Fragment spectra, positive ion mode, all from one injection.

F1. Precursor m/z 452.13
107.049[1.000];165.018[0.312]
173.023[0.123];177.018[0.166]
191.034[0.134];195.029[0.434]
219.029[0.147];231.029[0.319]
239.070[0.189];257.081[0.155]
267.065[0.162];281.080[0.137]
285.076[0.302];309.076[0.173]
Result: Tentatively O=C1c2c(cc(O)c(C3OC(CO)C(O)C(O)C3O)c2O)OC(c2ccc(O)cc2)C1O or a related isomer (C21H22O11, [M+H]+). The selected precursor is its M+1 isotope peak. tR 1.3 min.

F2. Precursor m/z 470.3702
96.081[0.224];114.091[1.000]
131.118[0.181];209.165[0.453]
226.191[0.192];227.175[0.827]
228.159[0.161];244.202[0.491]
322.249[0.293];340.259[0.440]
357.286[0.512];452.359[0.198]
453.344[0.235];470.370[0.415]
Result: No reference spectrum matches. Formula: undetermined. tR 1.3 min.

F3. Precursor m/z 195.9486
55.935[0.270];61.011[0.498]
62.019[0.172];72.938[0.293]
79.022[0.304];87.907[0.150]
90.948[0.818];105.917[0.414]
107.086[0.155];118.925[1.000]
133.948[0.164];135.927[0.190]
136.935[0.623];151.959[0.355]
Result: Reads as inorganic or metal-containing ion. tR 1.3 min.

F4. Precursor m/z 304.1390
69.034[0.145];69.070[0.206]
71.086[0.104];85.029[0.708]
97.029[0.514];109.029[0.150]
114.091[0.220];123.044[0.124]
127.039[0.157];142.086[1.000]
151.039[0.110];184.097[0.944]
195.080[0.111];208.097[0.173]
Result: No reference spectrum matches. Formula: undetermined. Low-mass fragments fit 71.086 C5H11+, 69.070 C5H9+. tR 1.3 min.

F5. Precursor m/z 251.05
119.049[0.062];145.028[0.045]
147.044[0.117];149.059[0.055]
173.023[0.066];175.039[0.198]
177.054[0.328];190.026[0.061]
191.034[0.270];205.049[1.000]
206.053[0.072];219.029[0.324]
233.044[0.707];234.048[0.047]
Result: Probably not a sample metabolite as such: calcium adduct ion, CaC7H17NO4S+. tR 1.3 min.

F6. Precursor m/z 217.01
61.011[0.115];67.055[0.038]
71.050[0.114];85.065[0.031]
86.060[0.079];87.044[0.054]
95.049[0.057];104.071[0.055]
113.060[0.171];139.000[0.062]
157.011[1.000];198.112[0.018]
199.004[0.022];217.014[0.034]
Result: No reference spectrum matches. Formula: undetermined. tR 1.3 min.

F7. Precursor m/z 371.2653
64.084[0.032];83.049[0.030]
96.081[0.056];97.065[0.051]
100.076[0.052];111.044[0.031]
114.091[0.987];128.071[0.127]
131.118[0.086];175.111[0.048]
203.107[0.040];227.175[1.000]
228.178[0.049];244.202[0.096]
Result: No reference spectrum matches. Formula: undetermined. tR 1.3 min.

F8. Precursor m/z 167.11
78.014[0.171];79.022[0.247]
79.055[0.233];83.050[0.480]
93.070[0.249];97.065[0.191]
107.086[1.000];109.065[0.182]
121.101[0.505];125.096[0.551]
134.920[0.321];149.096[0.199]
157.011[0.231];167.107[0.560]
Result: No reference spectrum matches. Formula: undetermined. tR 1.3 min.

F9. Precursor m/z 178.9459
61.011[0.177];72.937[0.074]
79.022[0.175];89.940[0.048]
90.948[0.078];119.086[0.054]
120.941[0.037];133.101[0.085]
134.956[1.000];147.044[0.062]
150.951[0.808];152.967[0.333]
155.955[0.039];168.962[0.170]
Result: Reads as inorganic or metal-containing ion. tR 1.3 min.

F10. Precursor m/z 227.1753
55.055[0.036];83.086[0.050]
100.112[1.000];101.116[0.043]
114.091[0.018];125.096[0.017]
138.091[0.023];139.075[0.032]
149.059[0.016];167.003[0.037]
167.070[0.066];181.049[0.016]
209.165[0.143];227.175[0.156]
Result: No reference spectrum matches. Formula: undetermined. Low-mass fragments fit 100.112 C6H14N+, 83.086 C6H11+. tR 1.4 min.

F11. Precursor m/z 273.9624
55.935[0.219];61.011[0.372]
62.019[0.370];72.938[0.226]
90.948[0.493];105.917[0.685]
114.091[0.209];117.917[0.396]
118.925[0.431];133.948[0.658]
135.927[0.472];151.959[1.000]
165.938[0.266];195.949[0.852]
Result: Reads as inorganic or metal-containing ion. tR 1.4 min.

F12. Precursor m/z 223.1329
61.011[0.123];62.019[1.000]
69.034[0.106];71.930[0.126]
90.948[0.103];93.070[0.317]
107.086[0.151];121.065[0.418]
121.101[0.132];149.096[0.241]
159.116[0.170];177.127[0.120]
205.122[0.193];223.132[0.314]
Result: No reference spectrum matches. Formula: undetermined. tR 1.4 min.

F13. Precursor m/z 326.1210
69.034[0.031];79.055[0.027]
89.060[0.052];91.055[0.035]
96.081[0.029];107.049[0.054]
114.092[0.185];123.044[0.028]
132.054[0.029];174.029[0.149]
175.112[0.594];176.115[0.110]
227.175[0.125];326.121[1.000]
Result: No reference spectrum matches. Formula: undetermined. Low-mass fragments fit 89.060 C4H9O2+. tR 1.4 min.

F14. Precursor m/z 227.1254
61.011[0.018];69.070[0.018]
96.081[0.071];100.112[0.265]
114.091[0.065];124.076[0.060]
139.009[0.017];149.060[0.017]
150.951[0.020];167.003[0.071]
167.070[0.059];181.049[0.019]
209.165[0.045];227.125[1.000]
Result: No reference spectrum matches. Formula: undetermined. Low-mass fragments fit 69.070 C5H9+. tR 1.4 min.

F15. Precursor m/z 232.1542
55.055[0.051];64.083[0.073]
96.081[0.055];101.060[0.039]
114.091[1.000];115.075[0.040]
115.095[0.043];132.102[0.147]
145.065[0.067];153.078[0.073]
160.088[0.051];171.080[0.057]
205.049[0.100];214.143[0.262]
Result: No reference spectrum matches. Formula: undetermined. Low-mass fragments fit 55.055 C4H7+. tR 1.4 min.

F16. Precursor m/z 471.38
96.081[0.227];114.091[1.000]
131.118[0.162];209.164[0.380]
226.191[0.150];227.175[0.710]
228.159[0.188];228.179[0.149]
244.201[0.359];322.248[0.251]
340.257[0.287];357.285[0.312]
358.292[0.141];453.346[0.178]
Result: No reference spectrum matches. Formula: undetermined. tR 1.4 min.

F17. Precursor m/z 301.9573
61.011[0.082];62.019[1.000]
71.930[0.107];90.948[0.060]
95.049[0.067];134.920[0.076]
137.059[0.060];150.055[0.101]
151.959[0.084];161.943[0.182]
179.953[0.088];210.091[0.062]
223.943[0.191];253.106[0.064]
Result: Reads as inorganic or metal-containing ion. tR 1.4 min.

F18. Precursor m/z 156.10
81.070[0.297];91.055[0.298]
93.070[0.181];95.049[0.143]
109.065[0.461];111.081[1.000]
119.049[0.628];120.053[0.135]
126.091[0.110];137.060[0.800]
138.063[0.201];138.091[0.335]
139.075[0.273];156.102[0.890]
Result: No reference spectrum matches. Formula: undetermined. tR 1.4 min.

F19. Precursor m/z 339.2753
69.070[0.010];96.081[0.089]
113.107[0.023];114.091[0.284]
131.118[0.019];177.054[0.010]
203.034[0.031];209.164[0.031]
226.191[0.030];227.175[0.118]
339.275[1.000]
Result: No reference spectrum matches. Formula: undetermined. Low-mass fragments fit 113.107 C6H13N2+. tR 1.4 min.

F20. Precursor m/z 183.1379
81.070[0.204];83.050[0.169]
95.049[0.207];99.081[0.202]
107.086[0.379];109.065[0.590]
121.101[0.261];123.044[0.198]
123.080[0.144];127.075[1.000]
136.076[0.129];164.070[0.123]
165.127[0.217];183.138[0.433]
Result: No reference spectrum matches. Formula: undetermined. Low-mass fragments fit 81.070 C6H9+. tR 1.5 min.

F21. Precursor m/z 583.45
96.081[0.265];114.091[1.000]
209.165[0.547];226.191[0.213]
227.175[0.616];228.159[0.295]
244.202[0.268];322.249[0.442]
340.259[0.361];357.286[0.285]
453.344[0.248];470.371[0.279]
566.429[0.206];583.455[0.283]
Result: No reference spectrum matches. Formula: undetermined. tR 1.5 min.

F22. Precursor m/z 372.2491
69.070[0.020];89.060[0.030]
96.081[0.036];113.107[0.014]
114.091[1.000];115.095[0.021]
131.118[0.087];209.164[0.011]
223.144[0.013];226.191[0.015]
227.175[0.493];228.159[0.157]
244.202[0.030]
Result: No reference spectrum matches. Formula: undetermined. tR 1.5 min.

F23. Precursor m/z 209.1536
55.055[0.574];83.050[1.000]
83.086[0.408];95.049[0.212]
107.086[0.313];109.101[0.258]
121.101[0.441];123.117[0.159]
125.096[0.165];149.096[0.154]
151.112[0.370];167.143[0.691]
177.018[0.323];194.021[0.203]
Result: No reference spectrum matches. Formula: undetermined. Low-mass fragments fit 83.086 C6H11+, 55.055 C4H7+. tR 1.5 min.

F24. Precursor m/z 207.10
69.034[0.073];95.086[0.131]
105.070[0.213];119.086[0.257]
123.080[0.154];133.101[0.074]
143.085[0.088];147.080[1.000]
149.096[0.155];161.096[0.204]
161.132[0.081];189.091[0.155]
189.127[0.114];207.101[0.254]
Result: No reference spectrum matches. Formula: undetermined. tR 1.6 min.

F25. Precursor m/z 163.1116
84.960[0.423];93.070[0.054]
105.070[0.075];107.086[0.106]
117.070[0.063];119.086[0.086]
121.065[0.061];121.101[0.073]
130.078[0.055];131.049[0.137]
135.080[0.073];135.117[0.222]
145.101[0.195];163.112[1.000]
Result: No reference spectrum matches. Formula: undetermined. tR 1.6 min.

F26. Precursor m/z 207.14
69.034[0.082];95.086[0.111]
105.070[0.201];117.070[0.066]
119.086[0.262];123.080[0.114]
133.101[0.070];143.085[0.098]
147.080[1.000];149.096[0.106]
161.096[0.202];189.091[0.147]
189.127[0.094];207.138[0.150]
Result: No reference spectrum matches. Formula: undetermined. tR 1.6 min.

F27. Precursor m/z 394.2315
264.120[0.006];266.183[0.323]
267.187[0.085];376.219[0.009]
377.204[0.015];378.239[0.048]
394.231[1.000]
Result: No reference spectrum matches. Formula: undetermined. tR 1.6 min.

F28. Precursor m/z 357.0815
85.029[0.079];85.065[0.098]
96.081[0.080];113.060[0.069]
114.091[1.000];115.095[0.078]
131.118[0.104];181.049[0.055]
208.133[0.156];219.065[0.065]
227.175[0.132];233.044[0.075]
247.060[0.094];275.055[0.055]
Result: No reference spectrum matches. Formula: undetermined. tR 1.6 min.

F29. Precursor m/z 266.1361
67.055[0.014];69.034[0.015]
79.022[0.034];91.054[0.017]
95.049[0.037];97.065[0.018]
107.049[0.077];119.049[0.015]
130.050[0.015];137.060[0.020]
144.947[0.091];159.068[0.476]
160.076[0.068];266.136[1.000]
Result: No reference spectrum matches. Formula: undetermined. tR 1.6 min.

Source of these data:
Organism or sample type: Euphorbiaceae
Acquired on: Q-Exactive Plus
Preparation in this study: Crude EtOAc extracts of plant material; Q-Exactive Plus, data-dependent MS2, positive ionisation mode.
Extract: ethyl acetate
Material: plant crude extract
Setting: New Caledonia
Method: Q-Exactive Plus, ddMS2, positive mode
Project: New Caledonian Euphorbiaceae part1
